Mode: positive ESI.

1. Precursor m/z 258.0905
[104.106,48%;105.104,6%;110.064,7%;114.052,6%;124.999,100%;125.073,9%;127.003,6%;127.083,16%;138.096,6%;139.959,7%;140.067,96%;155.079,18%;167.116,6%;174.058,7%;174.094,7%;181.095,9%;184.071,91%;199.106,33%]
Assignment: Small ions: 125.073 C6H9N2O+, 105.104 C4H13N2O+, 104.106 C5H14NO+. Commonly read as 104.106 (choline), though other structures fit. Candidate ion formulas, none certain: C10H16N3O3S+ (score 0.30, explains 75%). Elutes at 1.2 min.

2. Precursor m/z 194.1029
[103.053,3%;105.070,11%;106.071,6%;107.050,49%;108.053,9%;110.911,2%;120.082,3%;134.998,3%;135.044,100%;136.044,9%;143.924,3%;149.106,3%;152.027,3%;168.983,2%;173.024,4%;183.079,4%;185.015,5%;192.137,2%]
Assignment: Unknown. Elutes at 7.8 min.

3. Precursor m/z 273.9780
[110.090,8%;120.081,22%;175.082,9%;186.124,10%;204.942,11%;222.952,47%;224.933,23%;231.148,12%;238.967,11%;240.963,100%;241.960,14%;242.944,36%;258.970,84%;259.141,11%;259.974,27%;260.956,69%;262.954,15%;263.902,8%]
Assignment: Likely inorganic or metal-containing ion. Elutes at 7.9 min.

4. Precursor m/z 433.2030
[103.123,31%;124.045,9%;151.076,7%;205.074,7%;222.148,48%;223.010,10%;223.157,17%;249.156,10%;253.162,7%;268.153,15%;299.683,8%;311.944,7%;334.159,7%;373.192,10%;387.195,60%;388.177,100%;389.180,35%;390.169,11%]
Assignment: Neutral losses: CH2O2 to 387.195. Small ions: 103.123 C5H15N2+. Elutes at 8.0 min.

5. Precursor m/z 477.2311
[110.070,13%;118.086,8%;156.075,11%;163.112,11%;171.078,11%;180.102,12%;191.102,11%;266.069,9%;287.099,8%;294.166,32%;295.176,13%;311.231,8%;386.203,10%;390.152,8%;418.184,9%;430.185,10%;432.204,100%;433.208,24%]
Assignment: Small ions: 118.086 C5H12NO2+. Elutes at 8.0 min.

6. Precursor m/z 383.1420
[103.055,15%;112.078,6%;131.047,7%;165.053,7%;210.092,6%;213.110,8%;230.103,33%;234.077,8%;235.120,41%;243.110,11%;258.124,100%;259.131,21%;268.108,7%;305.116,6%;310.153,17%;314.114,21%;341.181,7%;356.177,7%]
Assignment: Candidate ion formulas, none certain: C21H23N2O3S+ (score 0.35, explains 86%). Elutes at 8.1 min.

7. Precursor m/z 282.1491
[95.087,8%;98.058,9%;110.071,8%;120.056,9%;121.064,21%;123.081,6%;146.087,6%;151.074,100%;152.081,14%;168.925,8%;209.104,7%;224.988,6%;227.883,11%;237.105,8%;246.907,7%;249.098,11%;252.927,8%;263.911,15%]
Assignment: Ion formula probably C18H20NO2+. Elutes at 8.2 min.
Annotated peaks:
  151.074 C9H11O2+
  123.081 C8H11O+
  121.064 C8H9O+
  95.087 C7H11+

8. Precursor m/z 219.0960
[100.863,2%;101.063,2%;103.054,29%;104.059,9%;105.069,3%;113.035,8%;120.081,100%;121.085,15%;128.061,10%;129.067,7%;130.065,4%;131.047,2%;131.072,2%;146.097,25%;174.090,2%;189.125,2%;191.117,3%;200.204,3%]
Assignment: Candidate ion formulas, none certain: C12H15N2S+ (score 0.63, explains 55%). If right, neutral C12H14N2S, [M+H]+. Under C12H15N2S+: fragments: 146.097 C10H12N+, 120.081 C8H10N+, 103.054 C8H7+. Elutes at 8.6 min.

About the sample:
Source given for the study: Colostethus panamansis
MS platform: maXis
Sample metadata: setting: dorsal skin; medium: R2A broth; extract: ethyl acetate
Data set: 3D molecular cartography of the Panamanian rocket frog Colostethus panamansis (Dendrobatidae)
